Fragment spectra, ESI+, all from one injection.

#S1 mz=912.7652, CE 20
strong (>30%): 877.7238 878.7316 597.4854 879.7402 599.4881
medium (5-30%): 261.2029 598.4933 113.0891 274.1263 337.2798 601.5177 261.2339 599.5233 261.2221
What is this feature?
Ion formula probably C57H102NO7+. RT = 6.6 min.
Assigned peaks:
m/z 261.2221 C18H29O+
m/z 274.1263 C12H20NO6+
m/z 597.4854 C39H65O4+
m/z 599.4881 C35H67O7+
m/z 599.5233 C36H71O6+
m/z 601.5177 C39H69O4+
m/z 877.7238 C57H97O6+ (loss of H2O + NH3)

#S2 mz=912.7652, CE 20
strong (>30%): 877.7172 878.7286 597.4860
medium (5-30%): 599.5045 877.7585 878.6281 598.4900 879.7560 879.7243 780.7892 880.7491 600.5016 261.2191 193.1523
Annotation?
Composition C57H102NO7+; not identified further. Class: Glycerolipids. (p = 0.99). RT = 6.6 min.
Assigned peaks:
m/z 597.4860 C39H65O4+
m/z 599.5045 C39H67O4+
m/z 600.5016 C38H66NO4+
m/z 780.7892 C54H102NO+ (loss of C3O6)
m/z 878.7286 C56H96NO6+ (loss of CH6O)

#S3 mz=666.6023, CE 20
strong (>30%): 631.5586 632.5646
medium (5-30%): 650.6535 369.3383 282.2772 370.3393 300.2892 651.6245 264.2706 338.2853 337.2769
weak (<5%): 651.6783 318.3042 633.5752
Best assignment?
Ion formula probably C41H80NO5+. RT = 6.3 min

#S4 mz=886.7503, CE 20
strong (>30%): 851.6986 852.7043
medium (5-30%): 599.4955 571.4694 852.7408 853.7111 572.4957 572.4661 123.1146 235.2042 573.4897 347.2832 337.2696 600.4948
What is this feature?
Ion formula probably C55H100NO7+. A better scan would help confirm this. (p = 0.72). RT = 6.6 min.
Assigned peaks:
m/z 235.2042 C16H27O+
m/z 571.4694 C37H63O4+
m/z 572.4661 C36H62NO4+
m/z 573.4897 C37H65O4+
m/z 852.7043 C54H94NO6+ (loss of CH6O)

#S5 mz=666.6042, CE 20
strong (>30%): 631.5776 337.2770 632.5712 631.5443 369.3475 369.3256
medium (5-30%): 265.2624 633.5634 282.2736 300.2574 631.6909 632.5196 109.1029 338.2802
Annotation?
Composition C41H80NO5+; not identified further. RT = 6.3 min

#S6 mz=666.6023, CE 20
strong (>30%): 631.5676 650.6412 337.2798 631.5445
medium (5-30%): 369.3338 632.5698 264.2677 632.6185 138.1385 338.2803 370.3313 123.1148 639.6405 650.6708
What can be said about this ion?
Composition C41H80NO5+; not identified further. Some main peaks are unassigned, so the spectrum may be mixed. RT = 6.3 min

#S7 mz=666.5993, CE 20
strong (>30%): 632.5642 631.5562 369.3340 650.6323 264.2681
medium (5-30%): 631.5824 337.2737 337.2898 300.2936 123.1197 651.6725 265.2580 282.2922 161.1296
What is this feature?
Ion formula probably C41H80NO5+. RT = 6.4 min

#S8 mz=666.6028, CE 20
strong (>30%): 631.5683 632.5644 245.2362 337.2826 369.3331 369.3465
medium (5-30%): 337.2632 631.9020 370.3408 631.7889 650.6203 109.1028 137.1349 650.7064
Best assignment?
Ion formula probably C41H80NO5+. Class: Glycerolipids. (p = 0.78). RT = 6.3 min.
Assigned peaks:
m/z 631.5683 C41H75O4+ (loss of H2O + NH3)
m/z 632.5644 C40H74NO4+ (loss of CH6O)

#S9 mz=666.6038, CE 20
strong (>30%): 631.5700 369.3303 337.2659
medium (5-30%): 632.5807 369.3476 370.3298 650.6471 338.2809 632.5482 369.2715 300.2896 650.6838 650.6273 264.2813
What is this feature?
Ion formula probably C41H80NO5+. RT = 6.3 min

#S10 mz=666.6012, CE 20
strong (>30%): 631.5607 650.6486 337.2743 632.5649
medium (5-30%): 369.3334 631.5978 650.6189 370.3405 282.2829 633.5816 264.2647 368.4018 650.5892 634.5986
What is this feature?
Composition C41H80NO5+; not identified further. RT = 6.3 min

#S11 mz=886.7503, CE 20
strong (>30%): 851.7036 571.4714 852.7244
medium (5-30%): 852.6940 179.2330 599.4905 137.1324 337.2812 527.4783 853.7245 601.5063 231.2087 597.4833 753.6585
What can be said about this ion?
Composition C55H100NO7+; not identified further. A better scan would help confirm this. RT = 6.6 min

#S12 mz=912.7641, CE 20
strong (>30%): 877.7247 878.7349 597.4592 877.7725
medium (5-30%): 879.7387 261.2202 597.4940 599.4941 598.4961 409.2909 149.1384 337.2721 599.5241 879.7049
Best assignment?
Ion formula probably C57H102NO7+. (p = 0.79). RT = 6.7 min.
Assigned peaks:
m/z 261.2202 C18H29O+
m/z 337.2721 C21H37O3+
m/z 409.2909 C31H37+
m/z 599.5241 C36H71O6+
m/z 877.7247 C57H97O6+ (loss of H2O + NH3)

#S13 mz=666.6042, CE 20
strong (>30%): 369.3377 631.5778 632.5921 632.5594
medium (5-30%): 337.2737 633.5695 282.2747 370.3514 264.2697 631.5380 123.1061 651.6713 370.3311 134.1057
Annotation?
Ion formula probably C41H80NO5+. (p = 0.76). RT = 6.3 min.
Assigned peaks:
m/z 264.2697 C18H34N+
m/z 337.2737 C21H37O3+
m/z 369.3377 C23H45O3+
m/z 370.3311 C22H44NO3+
m/z 632.5594 C40H74NO4+ (loss of CH6O)

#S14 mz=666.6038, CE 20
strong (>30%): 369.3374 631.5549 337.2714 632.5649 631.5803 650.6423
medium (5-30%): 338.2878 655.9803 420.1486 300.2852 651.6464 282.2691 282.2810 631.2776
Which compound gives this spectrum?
Ion formula probably C41H80NO5+. RT = 6.3 min

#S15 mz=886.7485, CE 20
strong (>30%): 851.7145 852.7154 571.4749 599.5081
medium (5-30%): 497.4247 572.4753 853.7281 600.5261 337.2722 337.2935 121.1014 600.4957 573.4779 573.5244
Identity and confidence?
Ion formula probably C55H100NO7+. (p = 0.53). RT = 6.6 min.
Assigned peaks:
m/z 121.1014 C9H13+
m/z 337.2722 C21H37O3+
m/z 571.4749 C37H63O4+
m/z 573.5244 C38H69O3+
m/z 599.5081 C39H67O4+
m/z 851.7145 C55H95O6+ (loss of H2O + NH3)

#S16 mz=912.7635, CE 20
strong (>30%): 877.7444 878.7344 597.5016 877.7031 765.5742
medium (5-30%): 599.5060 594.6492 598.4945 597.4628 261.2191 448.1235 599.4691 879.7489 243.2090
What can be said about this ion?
Ion formula probably C57H102NO7+. A better scan would help confirm this. RT = 6.6 min

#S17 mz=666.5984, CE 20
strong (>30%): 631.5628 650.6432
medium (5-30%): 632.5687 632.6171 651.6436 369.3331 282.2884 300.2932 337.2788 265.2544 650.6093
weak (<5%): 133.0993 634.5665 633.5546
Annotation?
Composition C41H80NO5+; not identified further. A better scan would help confirm this. RT = 6.3 min

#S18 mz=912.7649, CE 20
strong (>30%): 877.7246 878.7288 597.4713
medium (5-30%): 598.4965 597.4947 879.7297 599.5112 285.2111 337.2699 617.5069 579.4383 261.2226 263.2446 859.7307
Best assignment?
Ion formula probably C57H102NO7+. (p = 0.76). RT = 6.7 min.
Assigned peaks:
m/z 261.2226 C18H29O+
m/z 597.4713 C35H65O7+
m/z 877.7246 C57H97O6+ (loss of H2O + NH3)
m/z 878.7288 C56H96NO6+ (loss of CH6O)

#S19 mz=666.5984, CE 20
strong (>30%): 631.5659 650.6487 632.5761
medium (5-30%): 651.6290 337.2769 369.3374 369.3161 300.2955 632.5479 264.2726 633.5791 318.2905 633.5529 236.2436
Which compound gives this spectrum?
Ion formula probably C41H80NO5+. Class: Glycerolipids. (p = 0.85). RT = 6.3 min.
Assigned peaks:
m/z 369.3374 C23H45O3+
m/z 631.5659 C41H75O4+ (loss of H2O + NH3)

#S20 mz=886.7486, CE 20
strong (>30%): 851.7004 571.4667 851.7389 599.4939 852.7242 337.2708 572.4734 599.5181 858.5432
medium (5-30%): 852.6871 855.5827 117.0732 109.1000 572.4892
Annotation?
Ion formula probably C55H100NO7+. A better scan would help confirm this. RT = 6.6 min

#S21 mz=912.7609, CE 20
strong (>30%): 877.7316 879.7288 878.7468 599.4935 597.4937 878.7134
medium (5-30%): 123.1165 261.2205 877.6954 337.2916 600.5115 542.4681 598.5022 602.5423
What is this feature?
Ion formula probably C57H102NO7+. (p = 0.73). RT = 6.7 min.
Assigned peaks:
m/z 123.1165 C9H15+
m/z 261.2205 C18H29O+
m/z 337.2916 C25H37+
m/z 598.5022 C35H68NO6+
m/z 877.7316 C57H97O6+ (loss of H2O + NH3)

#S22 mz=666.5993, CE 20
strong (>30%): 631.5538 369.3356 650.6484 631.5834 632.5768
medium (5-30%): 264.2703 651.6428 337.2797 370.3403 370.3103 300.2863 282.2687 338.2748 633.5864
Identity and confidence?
Composition C41H80NO5+; not identified further. A better scan would help confirm this. RT = 6.4 min

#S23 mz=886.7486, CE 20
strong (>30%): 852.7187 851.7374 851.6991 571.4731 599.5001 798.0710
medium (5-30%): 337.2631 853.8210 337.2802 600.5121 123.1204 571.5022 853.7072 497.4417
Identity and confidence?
Ion formula probably C55H100NO7+. A better scan would help confirm this. (p = 0.75). RT = 6.6 min.
Assigned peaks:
m/z 571.4731 C37H63O4+
m/z 599.5001 C39H67O4+

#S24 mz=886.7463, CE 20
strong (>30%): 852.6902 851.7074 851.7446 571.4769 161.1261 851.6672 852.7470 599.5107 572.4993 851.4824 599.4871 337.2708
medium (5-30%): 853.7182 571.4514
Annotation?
Ion formula probably C55H100NO7+. A better scan would help confirm this. RT = 6.6 min

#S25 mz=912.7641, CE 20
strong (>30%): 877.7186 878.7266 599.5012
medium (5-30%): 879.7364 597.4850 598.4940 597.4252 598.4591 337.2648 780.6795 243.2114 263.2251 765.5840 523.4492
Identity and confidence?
Composition C57H102NO7+; not identified further. Class: Glycerolipids. (p = 0.99). RT = 6.7 min.
Assigned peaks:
m/z 243.2114 C18H27+
m/z 523.4492 C36H59O2+
m/z 597.4850 C39H65O4+
m/z 599.5012 C39H67O4+
m/z 878.7266 C56H96NO6+ (loss of CH6O)

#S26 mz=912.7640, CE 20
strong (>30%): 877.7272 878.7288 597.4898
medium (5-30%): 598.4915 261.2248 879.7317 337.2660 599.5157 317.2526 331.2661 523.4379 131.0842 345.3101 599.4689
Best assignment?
Ion formula probably C57H102NO7+. (p = 0.83). RT = 6.6 min.
Assigned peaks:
m/z 523.4379 C32H59O5+
m/z 597.4898 C39H65O4+
m/z 599.4689 C38H63O5+
m/z 877.7272 C57H97O6+ (loss of H2O + NH3)
m/z 878.7288 C56H96NO6+ (loss of CH6O)

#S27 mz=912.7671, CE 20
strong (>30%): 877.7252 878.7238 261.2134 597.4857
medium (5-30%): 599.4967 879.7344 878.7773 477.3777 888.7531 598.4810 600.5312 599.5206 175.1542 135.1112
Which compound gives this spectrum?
Ion formula probably C57H102NO7+. (p = 0.76). RT = 6.7 min.
Assigned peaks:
m/z 477.3777 C26H53O7+
m/z 597.4857 C39H65O4+
m/z 598.4810 C38H64NO4+
m/z 599.5206 C36H71O6+
m/z 877.7252 C57H97O6+ (loss of H2O + NH3)
m/z 878.7238 C56H96NO6+ (loss of CH6O)

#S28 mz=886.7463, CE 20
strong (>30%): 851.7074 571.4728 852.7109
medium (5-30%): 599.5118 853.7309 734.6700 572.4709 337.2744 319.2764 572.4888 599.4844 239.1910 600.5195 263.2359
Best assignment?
Ion formula probably C55H100NO7+. (p = 0.73). RT = 6.6 min.
Assigned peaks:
m/z 263.2359 C18H31O+
m/z 337.2744 C21H37O3+
m/z 571.4728 C37H63O4+
m/z 572.4709 C36H62NO4+
m/z 572.4888 C33H66NO6+
m/z 599.4844 C35H67O7+
m/z 600.5195 C35H70NO6+
m/z 734.6700 C46H88NO5+ (loss of C9H12O2)
m/z 851.7074 C55H95O6+ (loss of H2O + NH3)

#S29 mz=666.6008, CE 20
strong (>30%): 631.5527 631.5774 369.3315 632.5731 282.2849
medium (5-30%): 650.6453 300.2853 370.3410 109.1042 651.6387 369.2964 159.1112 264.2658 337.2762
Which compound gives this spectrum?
Ion formula probably C41H80NO5+. Some main peaks are unassigned, so the spectrum may be mixed. RT = 6.3 min

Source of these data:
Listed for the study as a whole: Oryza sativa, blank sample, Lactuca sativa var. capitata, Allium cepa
Mass spectrometer: Waters Xevo G2 Q-Tof
Run details: tissue: seed; organism: Sesamum indicum
Study: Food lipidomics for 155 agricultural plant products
